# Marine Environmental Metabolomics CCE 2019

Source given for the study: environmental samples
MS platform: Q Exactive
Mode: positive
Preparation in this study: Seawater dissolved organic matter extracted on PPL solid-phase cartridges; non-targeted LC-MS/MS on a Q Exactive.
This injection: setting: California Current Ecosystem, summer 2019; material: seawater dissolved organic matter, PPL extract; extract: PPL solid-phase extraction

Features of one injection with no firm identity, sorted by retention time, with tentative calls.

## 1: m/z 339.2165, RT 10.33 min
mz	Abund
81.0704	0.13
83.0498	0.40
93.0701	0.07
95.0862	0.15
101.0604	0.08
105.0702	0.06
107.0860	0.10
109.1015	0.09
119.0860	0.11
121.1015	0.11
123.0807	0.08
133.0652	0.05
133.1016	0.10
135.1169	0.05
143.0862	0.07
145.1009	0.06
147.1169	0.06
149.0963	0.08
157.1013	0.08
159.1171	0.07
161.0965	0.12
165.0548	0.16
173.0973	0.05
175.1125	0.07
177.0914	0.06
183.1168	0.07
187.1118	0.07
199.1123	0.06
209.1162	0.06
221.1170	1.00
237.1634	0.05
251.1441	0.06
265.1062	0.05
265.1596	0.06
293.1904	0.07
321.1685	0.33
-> Ion C19H31O5+, likely [M+H]+ of C19H30O5; structure open.

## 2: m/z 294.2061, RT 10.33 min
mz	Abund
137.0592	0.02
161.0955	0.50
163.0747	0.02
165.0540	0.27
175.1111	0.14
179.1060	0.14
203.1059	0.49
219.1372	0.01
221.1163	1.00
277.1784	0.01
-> Ion formula C17H28NO3+; adduct and structure open. This scan alone may not settle the call.

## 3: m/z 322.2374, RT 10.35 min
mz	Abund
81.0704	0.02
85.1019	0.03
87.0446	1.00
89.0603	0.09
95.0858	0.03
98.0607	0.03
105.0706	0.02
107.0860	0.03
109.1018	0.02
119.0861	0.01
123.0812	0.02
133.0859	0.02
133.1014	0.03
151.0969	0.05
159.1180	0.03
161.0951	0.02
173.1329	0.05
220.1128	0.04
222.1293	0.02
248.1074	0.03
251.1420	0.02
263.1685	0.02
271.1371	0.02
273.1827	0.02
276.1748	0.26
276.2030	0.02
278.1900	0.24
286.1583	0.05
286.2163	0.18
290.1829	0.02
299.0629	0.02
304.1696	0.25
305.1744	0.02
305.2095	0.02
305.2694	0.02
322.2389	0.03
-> Losses from the precursor: 2 H2O to 286.2163. Candidate ion formulas, none certain: C19H32NO3+, score 0.82. Top candidate: [M+H]+ of C19H31NO3. If C19H32NO3+: main product ions: 173.1329 C13H17+, 87.0446 C4H7O2+.

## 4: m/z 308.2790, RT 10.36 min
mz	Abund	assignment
83.0862	0.02
85.1018	0.24	C6H13+
89.0602	1.00
99.1173	0.02
107.0706	0.06	C4H11O3+
133.0860	0.32
141.1638	0.02
151.0965	0.71	C6H15O4+
229.2163	0.03
291.2529	0.26	C16H35O4+ (NH3 lost)
-> [M+NH4]+ of C16H34O4; a weak lead is 2-[2-(2-decoxyethoxy)ethoxy]ethanol, CCCCCCCCCCOCCOCCOCCO or something close to it. Likely class: Organooxygen compounds.
Possible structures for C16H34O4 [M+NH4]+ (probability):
2-[2-(2-decoxyethoxy)ethoxy]ethanol, CCCCCCCCCCOCCOCCOCCO 0.56
2-[2-[2-(8-methylnonoxy)ethoxy]ethoxy]ethanol, CC(C)CCCCCCCOCCOCCOCCO 0.11
not listed 0.33

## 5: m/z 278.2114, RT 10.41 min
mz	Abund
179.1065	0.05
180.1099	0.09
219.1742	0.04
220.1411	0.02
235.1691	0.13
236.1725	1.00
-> Ion formula probably C17H28NO2+. This scan alone may not settle the call.

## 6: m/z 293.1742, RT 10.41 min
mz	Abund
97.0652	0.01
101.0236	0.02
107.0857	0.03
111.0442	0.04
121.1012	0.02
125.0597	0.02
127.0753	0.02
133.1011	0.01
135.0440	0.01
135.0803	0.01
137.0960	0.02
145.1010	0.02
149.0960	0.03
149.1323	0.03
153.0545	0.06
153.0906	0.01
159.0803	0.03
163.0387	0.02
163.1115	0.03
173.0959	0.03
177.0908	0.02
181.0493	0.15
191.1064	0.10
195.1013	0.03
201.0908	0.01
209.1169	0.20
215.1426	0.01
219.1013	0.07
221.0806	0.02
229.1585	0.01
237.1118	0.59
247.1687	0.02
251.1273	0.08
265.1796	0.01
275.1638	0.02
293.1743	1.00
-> Ion C17H25O4+, likely [M+H]+ of C17H24O4; structure open.

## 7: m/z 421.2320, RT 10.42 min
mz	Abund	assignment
81.0707	0.04	C6H9+
93.0704	0.04	C7H9+
95.0499	0.04	C6H7O+
95.0863	0.06	C7H11+
97.0655	0.03	C6H9O+
105.0703	0.03	C8H9+
107.0863	0.05	C8H11+
109.0650	0.04	C7H9O+
109.1018	0.05	C8H13+
119.0863	0.05	C9H11+
121.1019	0.05	C9H13+
123.0810	0.05	C8H11O+
123.1177	0.03	C9H15+
133.1018	0.04	C10H13+
135.1173	0.03	C10H15+
137.0965	0.04	C9H13O+
145.1020	0.03	C11H13+
146.9818	0.26	C2H5NaO4P+
147.1175	0.04	C11H15+
157.1014	0.04	C12H13+
161.0965	0.04	C11H13O+
169.1013	0.03	C13H13+
173.0968	0.03	C12H13O+
175.1123	0.03	C12H15O+
185.0972	0.03	C13H13O+
185.1332	0.03	C14H17+
195.1179	0.03	C15H15+
197.1328	0.03	C15H17+
199.1129	0.03	C14H15O+
203.0450	0.05	C6H13NaO4P+
211.1487	0.03	C16H19+
221.0538	0.07
225.1288	0.03
267.1390	0.03
321.1438	0.24	C12H27NaO6P+
421.2355	1.00	precursor
-> Likely Tri(butoxyethyl)phosphate, CCCCOCCOP(=O)(OCCOCCCC)OCCOCCCC (C18H39O7P, [M+Na]+). Likely class: Organic phosphoric acids and derivatives.
Possible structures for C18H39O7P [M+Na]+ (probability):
Tri(butoxyethyl)phosphate, CCCCOCCOP(=O)(OCCOCCCC)OCCOCCCC 0.82
tris[2-(2-methylpropoxy)ethyl] phosphate, CC(C)COCCOP(=O)(OCCOCC(C)C)OCCOCC(C)C 0.07
not listed 0.11

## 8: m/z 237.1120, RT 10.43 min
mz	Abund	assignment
81.0704	0.11	C6H9+
83.0498	0.08	C5H7O+
85.0290	1.00	C4H5O2+
93.0704	0.10	C7H9+
95.0859	0.17	C7H11+
97.0652	0.08	C6H9O+
105.0701	0.09	C8H9+
107.0861	0.19	C8H11+
109.1015	0.33	C8H13+
111.0445	0.18	C6H7O2+
117.0704	0.08	C9H9+
121.1014	0.19	C9H13+
123.1169	0.15	C9H15+
125.0599	0.11	C7H9O2+
131.0856	0.09	C10H11+
135.1168	0.11	C10H15+
145.1010	0.08	C11H13+ (C2H4O4 lost)
149.0965	0.13	C10H13O+ (C3H4O3 lost)
151.0752	0.13	C9H11O2+ (C4H6O2 lost)
153.0551	0.18	C8H9O3+ (C5H8O lost)
153.0915	0.10	C9H13O2+ (C4H4O2 lost)
153.1271	0.08	C10H17O+ (C3O3 lost)
159.1171	0.13	C12H15+ (CH2O4 lost)
163.1120	0.14	C11H15O+ (C2H2O3 lost)
177.0910	0.11	C11H13O2+ (C2H4O2 lost)
177.1276	0.15
181.0497	0.30	C9H9O4+ (C4H8 lost)
191.1062	0.22
195.1008	0.12
195.1175	0.10
201.1280	0.15
209.1166	0.40
219.1021	0.14	C13H15O3+ (H2O lost)
219.1378	0.30
219.1741	0.10
237.1102	0.13	precursor
-> Ion C13H17O4+, likely [M+H]+ of C13H16O4; structure open.

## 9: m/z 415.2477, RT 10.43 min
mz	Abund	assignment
81.0707	0.05	C6H9+
93.0708	0.03	C7H9+
95.0859	0.09	C7H11+
105.0707	0.04	C8H9+
107.0859	0.07	C8H11+
109.1020	0.05	C8H13+
119.0858	0.11	C9H11+
121.1013	0.06	C9H13+
133.1011	0.07	C10H13+
137.0967	0.04	C9H13O+
145.1014	0.06	C11H13+
157.1020	0.04	C12H13+
159.1176	0.05	C12H15+
171.1176	0.04	C13H15+
173.0972	0.04	C12H13O+
173.1338	0.04	C13H17+
175.1131	0.05	C12H15O+
185.1334	0.04	C14H17+
197.1336	0.05	C15H17+
211.1496	0.04	C16H19+
213.1647	0.03	C16H21+
215.1449	0.04
223.1500	0.04
227.1451	0.04
233.1543	0.06	C15H21O2+
243.1402	0.03
263.1807	0.04	C20H23+
269.1552	0.05	C18H21O2+
285.1874	0.05
337.2177	0.03	C23H29O2+ (C2H6O3 lost)
351.2340	0.05	C24H31O2+ (CH2O2 + H2O lost)
357.1478	0.11
361.2191	0.05
379.2277	0.11	C25H31O3+ (2 H2O lost)
397.2356	0.16
415.2505	1.00	precursor
-> Ion formula C25H35O5+; adduct and structure open.

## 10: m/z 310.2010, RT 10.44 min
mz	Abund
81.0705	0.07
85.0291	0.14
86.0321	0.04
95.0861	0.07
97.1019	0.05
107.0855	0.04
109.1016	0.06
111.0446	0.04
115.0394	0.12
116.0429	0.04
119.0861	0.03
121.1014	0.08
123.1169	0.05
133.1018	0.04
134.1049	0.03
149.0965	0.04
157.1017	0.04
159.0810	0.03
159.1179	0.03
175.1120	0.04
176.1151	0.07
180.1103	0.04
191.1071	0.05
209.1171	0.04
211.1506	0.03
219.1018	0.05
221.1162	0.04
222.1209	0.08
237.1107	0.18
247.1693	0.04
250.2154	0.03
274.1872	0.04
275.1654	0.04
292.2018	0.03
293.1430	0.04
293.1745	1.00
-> Ion C17H28NO4+, likely [M+NH4]+ of C17H24O4; structure open.

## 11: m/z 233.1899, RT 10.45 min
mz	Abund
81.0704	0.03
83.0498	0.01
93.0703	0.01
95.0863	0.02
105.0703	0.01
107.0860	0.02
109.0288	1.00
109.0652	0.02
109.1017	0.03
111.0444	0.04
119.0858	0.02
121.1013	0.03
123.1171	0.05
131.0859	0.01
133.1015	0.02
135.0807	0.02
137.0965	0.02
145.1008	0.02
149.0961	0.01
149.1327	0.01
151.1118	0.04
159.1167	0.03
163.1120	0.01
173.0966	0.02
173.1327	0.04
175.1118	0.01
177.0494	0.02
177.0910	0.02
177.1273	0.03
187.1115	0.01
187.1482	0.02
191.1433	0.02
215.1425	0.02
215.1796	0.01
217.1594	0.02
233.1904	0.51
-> Ion formula C16H25O+; adduct and structure open.

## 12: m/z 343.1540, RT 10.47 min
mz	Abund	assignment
79.0547	0.06	C6H7+
81.0706	0.18	C6H9+
91.0548	0.06	C7H7+
93.0703	0.06	C7H9+
95.0497	0.05	C6H7O+
95.0860	0.23	C7H11+
105.0340	0.55	C7H5O+
105.0701	0.08	C8H9+
107.0857	0.08	C8H11+
109.0651	0.05	C7H9O+
109.1016	0.11	C8H13+
119.0858	0.09	C9H11+
121.1017	0.10	C9H13+
123.1171	0.07	C9H15+
129.0549	0.37	C6H9O3+
131.0855	0.06	C10H11+
133.1007	0.09	C10H13+
145.1019	0.10	C11H13+
147.1173	0.05	C11H15+
159.1169	0.09	C12H15+
163.0754	0.66	C10H11O2+
173.1332	0.05	C13H17+
175.0759	0.09	C11H11O2+
187.1116	0.05	C13H15O+
197.1327	0.06	C15H17+
213.1277	0.06	C15H17O+
223.1483	0.05	C17H19+
231.1379	1.00	C15H19O2+
240.2322	0.07
241.1223	0.55	C16H17O2+
283.1697	0.08
287.2000	0.06
293.2468	0.05
311.1644	0.46
325.1798	0.07
325.2164	0.09
-> Likely Di(propylene glycol) dibenzoate, CC(COCC(C)OC(=O)c1ccccc1)OC(=O)c1ccccc1 or a close isomer (C20H22O5, [M+H]+). Likely class: Benzene and substituted derivatives.
Possible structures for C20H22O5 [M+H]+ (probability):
Di(propylene glycol) dibenzoate, CC(COCC(C)OC(=O)c1ccccc1)OC(=O)c1ccccc1 0.14
2-(2-benzoyloxypropoxy)propyl benzoate, CC(COC(=O)c1ccccc1)OCC(C)OC(=O)c1ccccc1 0.03
1-(1-benzoyloxypropoxy)propyl benzoate, CCC(OC(=O)c1ccccc1)OC(CC)OC(=O)c1ccccc1 0.03
not listed 0.80

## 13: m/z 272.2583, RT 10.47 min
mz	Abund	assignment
75.0271	0.31
81.0706	0.17	C6H9+
83.0861	0.11	C6H11+
85.1018	0.16	C6H13+
92.0588	0.05
93.0707	0.13	C7H9+
95.0860	0.35	C7H11+
97.1022	0.06	C7H13+
106.0692	0.11
107.0863	0.07	C8H11+
109.0654	0.05	C7H9O+
109.1019	0.20	C8H13+
110.1044	0.04
111.0805	0.06	C7H11O+
111.1170	0.07	C8H15+
121.1019	0.07	C9H13+
123.1172	0.13	C9H15+
133.1006	0.05
149.1331	0.08	C11H17+
202.0939	0.05
211.2069	0.12	C14H27O+ (C2H7NO lost)
224.2008	0.33	C14H26NO+ (C2H8O lost)
230.2480	0.10	C14H32NO+ (C2H2O lost)
240.2314	0.21
254.1622	0.09
254.2480	0.33	C16H32NO+ (H2O lost)
255.2319	1.00	C16H31O2+ (NH3 lost)
272.2587	0.94	precursor
-> [M+H]+ of C16H33NO2; a weak lead is Myristoyl Ethanolamide, CCCCCCCCCCCCCC(=O)NCCO or something close to it. Likely class: Organonitrogen compounds.
Possible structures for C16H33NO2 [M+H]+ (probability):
Myristoyl Ethanolamide, CCCCCCCCCCCCCC(=O)NCCO 0.61
N-(3-hydroxypropyl)tridecanamide, CCCCCCCCCCCCC(=O)NCCCO 0.08
not listed 0.31

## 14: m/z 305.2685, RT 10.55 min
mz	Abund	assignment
81.0706	0.05	C6H9+
83.0863	0.03
85.1018	0.35	C6H13+
89.0603	1.00
93.0706	0.04
95.0859	0.06	C7H11+
97.1018	0.04	C7H13+
105.0704	0.04
107.0708	0.07	C4H11O3+
107.0858	0.05	C8H11+
109.0655	0.03
109.1016	0.05	C8H13+
117.0549	0.05	C5H9O3+
119.0860	0.05	C9H11+
121.1013	0.07	C9H13+
123.1174	0.04
133.0861	0.19
133.1018	0.04	C10H13+
145.1017	0.03
147.1173	0.04
149.1328	0.04	C11H17+
151.0966	0.41	C6H15O4+
157.1015	0.04
159.1166	0.05
161.0964	0.04
161.1330	0.03
171.1171	0.05
173.1330	0.03
185.1322	0.03
199.1486	0.03
245.1901	0.04
269.1541	0.03
269.1900	0.04
273.1855	0.06
287.2007	0.05
287.2374	0.06
-> [M+H]+ of C17H36O4; a weak lead is 2-[2-(2-undecoxyethoxy)ethoxy]ethanol, CCCCCCCCCCCOCCOCCOCCO or something close to it. Likely class: Organooxygen compounds.
Possible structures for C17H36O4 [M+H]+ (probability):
2-[2-(2-undecoxyethoxy)ethoxy]ethanol, CCCCCCCCCCCOCCOCCOCCO 0.68
2-[2-[2-(8-methyldecoxy)ethoxy]ethoxy]ethanol, CCC(C)CCCCCCCOCCOCCOCCO 0.03
not listed 0.29

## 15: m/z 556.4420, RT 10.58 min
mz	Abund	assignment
81.0709	0.07	C6H9+
83.0500	0.07	C5H7O+
83.0860	0.08	C6H11+
85.1017	0.09	C6H13+
89.0603	1.00	C4H9O2+
93.0703	0.06	C7H9+
95.0863	0.15	C7H11+
107.0861	0.07	C8H11+
109.1015	0.09	C8H13+
111.9135	0.06
119.0862	0.08	C9H11+
121.1019	0.13	C9H13+
123.0808	0.07	C8H11O+
123.1174	0.07	C9H15+
133.0861	0.89	C6H13O3+
133.1017	0.11	C10H13+
145.1015	0.08	C11H13+
147.0802	0.08	C10H11O+
155.0704	0.08	C8H11O3+
157.1024	0.07	C12H13+
177.0918	0.06	C11H13O2+
177.1121	0.18	C8H17O4+
181.0137	0.06
225.1281	0.07	C16H17O+
299.0669	0.06
371.2277	0.33	C16H35O9+
-> Likely Octaethylene glycol monododecyl ether, CCCCCCCCCCCCOCCOCCOCCOCCOCCOCCOCCOCCO or a close isomer (C28H58O9, [M+NH4]+). Likely class: Organooxygen compounds.
Possible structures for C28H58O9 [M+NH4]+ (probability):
Octaethylene glycol monododecyl ether, CCCCCCCCCCCCOCCOCCOCCOCCOCCOCCOCCOCCO 0.71
not listed 0.29
